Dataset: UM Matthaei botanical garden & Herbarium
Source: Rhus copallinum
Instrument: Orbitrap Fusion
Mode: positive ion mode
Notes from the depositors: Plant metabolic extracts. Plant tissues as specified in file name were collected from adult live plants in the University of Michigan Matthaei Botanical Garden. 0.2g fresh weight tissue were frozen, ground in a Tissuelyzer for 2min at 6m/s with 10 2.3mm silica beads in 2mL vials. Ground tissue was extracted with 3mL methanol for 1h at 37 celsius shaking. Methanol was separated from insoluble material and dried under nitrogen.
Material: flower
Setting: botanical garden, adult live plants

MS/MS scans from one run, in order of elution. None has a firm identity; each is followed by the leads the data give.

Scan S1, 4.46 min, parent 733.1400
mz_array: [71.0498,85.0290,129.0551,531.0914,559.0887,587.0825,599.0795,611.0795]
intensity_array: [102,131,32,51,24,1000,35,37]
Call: Neutral losses: C6H10O4 to 587.0825. Fragments: 587.0825 C30H19O13+, 85.0290 C4H5O2+, 71.0498 C4H7O+. C36H29O17+; most likely C36H28O17 as [M+H]+. No structure assigned. Class: Flavonoids.

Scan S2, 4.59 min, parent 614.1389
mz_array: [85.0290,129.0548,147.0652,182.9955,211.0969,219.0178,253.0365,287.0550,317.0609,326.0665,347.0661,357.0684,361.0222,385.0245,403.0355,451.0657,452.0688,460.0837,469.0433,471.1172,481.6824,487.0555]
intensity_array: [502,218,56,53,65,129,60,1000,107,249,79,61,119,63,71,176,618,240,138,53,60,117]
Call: Low-mass fragments fit 129.0548 C6H9O3+, 85.0290 C4H5O2+. No formula scored well. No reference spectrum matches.

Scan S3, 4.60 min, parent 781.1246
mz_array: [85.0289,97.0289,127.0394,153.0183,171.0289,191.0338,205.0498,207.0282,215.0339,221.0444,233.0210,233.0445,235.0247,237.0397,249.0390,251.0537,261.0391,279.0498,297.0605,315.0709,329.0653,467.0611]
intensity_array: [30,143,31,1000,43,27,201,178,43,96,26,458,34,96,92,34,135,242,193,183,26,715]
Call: Assigned ions: 467.0611 C23H15O11+, 297.0605 C13H13O8+, 279.0498 C13H11O7+, 233.0445 C12H9O5+, 205.0498 C11H9O4+, 153.0183 C7H5O4+. Best ion formula, uncertain: C36H29O20+.

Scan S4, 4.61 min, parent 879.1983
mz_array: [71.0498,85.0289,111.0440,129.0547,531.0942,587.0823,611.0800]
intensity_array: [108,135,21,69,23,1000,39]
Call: Low-mass fragments fit 129.0547 C6H9O3+, 85.0289 C4H5O2+, 71.0498 C4H7O+. No formula scored well. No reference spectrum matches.

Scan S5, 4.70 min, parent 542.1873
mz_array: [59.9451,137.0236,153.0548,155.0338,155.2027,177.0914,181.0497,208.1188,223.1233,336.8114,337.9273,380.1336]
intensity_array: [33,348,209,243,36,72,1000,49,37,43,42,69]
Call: Best ion formula, uncertain: C24H32NO13+.

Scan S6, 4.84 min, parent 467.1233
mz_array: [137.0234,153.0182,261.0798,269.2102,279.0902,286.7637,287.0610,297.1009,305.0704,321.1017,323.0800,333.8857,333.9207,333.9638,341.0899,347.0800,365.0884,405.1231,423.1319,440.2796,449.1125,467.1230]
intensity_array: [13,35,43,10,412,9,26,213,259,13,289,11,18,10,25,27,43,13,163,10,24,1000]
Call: Neutral losses: C6H10O5 to 305.0704. Candidate ion formulas, none certain: C18H29O10P2+, score 0.58; C19H23N4O8S+, score 0.36. If right, neutral C18H28O10P2, [M+H]+. If C18H29O10P2+: fragments: 323.0800 C12H21O6P2+, 279.0902 C11H21O4P2+. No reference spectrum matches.

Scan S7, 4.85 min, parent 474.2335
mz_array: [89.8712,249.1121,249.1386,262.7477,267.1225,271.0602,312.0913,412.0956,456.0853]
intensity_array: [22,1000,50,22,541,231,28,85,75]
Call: Fragment formulas: 267.1225 C14H19O5+, 249.1121 C14H17O4+. Best ion formula, uncertain: C22H36NO10+.
Candidates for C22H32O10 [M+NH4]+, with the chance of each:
  CCC1(O)C(OC2C3C=C(C(=O)OC)C(CC(=O)O)C2C=CCC3)OC(CO)C(O)C1O: 20%
  something else: 80%

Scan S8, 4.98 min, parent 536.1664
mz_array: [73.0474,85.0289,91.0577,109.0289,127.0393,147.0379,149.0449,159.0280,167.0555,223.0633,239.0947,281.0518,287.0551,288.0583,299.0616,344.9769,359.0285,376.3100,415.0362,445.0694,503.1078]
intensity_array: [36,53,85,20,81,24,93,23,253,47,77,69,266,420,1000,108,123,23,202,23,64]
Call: Likely siloxane background ion.

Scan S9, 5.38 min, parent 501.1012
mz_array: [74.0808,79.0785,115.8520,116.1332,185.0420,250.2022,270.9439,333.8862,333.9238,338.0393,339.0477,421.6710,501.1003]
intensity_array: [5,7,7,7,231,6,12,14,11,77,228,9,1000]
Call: Neutral losses: C6H10O5 to 339.0477. Fragment formulas: 339.0477 C16H12NaO7+, 185.0420 C6H10NaO5+. Tentatively Isorhamnetin-3-O-glucoside, COc1cc(-c2oc3cc(O)cc(O)c3c(=O)c2OC2OC(CO)C(O)C(O)C2O)ccc1O or a related isomer (C22H22O12, [M+Na]+).
Candidates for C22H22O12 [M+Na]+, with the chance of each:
  Isorhamnetin-3-O-glucoside, COc1cc(-c2oc3cc(O)cc(O)c3c(=O)c2OC2OC(CO)C(O)C(O)C2O)ccc1O: 64%
  Rhamnetin 3-galactoside, COc1cc(O)c2c(=O)c(OC3OC(CO)C(O)C(O)C3O)c(-c3ccc(O)c(O)c3)oc2c1: 20%
  something else: 16%

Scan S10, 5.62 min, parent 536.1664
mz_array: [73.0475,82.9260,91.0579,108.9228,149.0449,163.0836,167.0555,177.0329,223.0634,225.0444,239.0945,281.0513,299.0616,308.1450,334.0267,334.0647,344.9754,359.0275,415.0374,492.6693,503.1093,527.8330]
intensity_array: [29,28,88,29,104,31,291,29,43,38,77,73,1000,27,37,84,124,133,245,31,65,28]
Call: Likely siloxane background ion.

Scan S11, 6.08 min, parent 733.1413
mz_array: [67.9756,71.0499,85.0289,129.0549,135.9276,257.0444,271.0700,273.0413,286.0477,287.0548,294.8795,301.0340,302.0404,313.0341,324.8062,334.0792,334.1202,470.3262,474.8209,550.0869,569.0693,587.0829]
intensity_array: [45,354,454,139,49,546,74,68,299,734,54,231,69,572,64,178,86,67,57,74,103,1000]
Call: Neutral losses: C6H10O4 to 587.0829. Low-mass fragments fit 129.0549 C6H9O3+, 85.0289 C4H5O2+, 71.0499 C4H7O+. No formula scored well. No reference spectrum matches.

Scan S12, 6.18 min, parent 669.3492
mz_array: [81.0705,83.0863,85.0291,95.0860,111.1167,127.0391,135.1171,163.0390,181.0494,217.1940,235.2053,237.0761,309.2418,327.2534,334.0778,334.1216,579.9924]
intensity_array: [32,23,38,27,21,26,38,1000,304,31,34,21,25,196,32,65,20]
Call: Candidate ion formulas, none certain: C34H53O13+, score 0.67. If right, neutral C34H52O13, [M+H]+. If C34H53O13+: fragments: 181.0494 C9H9O4+, 163.0390 C9H7O3+. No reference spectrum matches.

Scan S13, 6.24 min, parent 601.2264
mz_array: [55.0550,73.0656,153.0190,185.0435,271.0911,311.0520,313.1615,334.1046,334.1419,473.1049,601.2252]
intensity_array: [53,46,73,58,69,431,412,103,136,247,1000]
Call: Fragment formulas: 473.1049 C21H22NaO11+, 313.1615 C14H26NaO6+, 311.0520 C15H12NaO6+, 153.0190 C7H5O4+, 73.0656 C4H9O+, 55.0550 C4H7+. C29H38NaO12+; most likely C29H38O12 as [M+Na]+. No structure assigned.

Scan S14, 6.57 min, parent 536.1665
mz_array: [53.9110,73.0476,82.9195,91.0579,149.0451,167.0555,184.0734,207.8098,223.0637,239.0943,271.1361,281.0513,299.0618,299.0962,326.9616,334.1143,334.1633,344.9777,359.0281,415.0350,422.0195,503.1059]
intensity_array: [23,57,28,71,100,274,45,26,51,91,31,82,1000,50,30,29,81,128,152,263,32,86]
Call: Likely siloxane background ion.

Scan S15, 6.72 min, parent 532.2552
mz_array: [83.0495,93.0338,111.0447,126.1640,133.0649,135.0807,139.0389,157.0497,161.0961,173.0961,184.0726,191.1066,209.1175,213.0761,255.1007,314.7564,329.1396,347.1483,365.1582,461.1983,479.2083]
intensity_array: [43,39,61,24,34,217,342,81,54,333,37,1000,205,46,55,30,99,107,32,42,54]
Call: Low-mass fragments fit 135.0807 C9H11O+, 111.0447 C6H7O2+. Candidate ion formulas, none certain: C28H38NO9+, score 0.36; C29H42NO4S2+, score 0.09. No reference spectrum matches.

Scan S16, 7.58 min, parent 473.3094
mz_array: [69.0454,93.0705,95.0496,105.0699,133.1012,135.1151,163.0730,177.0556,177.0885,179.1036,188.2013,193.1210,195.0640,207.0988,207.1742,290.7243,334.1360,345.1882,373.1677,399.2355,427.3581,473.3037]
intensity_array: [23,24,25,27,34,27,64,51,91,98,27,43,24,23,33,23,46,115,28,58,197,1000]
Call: Low-mass fragments fit 133.1012 C10H13+, 105.0699 C8H9+, 95.0496 C6H7O+, 93.0705 C7H9+, 69.0454 C3H5N2+. No formula scored well. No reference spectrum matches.

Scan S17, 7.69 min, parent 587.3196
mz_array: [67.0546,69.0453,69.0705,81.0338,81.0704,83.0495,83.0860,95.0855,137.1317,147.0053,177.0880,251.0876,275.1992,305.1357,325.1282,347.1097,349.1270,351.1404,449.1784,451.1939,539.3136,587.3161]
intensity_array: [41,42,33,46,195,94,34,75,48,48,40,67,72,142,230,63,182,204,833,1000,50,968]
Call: Fragments: 451.1939 C21H32NaO9+, 449.1784 C21H30NaO9+, 325.1282 C16H21O7+. C31H48NaO9+; most likely C31H48O9 as [M+Na]+. No structure assigned.

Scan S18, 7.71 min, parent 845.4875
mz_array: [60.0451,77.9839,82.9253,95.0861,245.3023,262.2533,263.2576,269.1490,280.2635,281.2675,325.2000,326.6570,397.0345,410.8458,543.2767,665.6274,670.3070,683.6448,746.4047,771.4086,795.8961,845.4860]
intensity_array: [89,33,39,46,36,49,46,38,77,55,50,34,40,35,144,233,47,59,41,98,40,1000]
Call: Low-mass fragments fit 95.0861 C7H11+, 60.0451 C2H6NO+. No formula scored well. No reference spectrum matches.

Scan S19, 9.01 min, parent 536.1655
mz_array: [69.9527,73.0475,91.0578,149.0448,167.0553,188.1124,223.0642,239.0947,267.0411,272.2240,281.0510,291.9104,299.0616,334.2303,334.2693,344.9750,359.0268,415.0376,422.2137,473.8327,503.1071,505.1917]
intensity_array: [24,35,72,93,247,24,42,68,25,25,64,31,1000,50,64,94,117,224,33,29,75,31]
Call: Likely siloxane background ion.
